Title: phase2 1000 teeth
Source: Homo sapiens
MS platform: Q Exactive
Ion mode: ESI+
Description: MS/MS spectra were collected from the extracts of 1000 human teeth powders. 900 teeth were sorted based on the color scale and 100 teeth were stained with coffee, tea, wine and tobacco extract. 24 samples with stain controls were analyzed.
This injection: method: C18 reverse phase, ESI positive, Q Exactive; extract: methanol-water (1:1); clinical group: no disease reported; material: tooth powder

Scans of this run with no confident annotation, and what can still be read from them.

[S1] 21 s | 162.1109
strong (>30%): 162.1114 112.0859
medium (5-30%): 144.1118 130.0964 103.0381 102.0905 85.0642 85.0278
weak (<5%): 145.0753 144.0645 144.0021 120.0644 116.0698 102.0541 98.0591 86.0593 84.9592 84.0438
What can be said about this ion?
The ion is C7H16NO3+.

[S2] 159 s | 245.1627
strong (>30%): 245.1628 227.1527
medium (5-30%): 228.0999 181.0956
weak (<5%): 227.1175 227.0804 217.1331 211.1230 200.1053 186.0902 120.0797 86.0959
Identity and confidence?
Fragments: 227.1527 C15H19N2+, 120.0797 C8H10N+, 86.0959 C5H12N+. Likely formula C15H20N2O ([M+H]+, ion C15H21N2O+).

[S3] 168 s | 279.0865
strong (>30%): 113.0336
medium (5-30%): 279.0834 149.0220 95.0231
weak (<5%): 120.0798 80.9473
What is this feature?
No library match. Formula candidates: C14H16ClN2O2+ (89% of fragment height). The first would be C14H15ClN2O2 as [M+H]+. If C14H16ClN2O2+: main product ions: 120.0798 C8H10N+, 113.0336 C4H5N2O2+, 95.0231 C4H3N2O+.

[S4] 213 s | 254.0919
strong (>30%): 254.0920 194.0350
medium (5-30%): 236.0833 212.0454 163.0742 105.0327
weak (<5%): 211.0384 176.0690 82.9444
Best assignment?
Likely formula C13H16ClNO2 ([M+H]+, ion C13H17ClNO2+).

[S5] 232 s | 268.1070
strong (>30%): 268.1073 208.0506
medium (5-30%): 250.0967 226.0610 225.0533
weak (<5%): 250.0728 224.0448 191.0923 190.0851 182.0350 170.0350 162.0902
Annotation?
Likely formula C14H18ClNO2 ([M+H]+, ion C14H19ClNO2+).

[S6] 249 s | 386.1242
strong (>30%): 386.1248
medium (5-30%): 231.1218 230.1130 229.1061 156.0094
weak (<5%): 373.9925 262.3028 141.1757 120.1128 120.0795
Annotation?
Likely formula C18H19N5O3S ([M+H]+, ion C18H20N5O3S+).
Chance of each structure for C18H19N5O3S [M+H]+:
Nc1ccc(S(=O)(=O)Nc2nc3ccccc3nc2N2CCOCC2)cc1: 26%
other: 74%

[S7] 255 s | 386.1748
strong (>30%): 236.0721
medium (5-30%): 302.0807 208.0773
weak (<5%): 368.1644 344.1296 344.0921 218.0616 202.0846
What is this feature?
Likely formula C22H27NO3S ([M+H]+, ion C22H28NO3S+).

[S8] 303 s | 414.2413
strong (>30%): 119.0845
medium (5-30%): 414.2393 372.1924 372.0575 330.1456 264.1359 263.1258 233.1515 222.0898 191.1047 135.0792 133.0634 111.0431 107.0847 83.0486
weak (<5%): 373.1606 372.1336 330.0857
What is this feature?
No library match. Formula candidates: C25H36NO2S+ (69% of fragment height). Fragments with one fitting formula: 135.0792 C9H11O+, 119.0845 C9H11+, 111.0431 C6H7O2+.
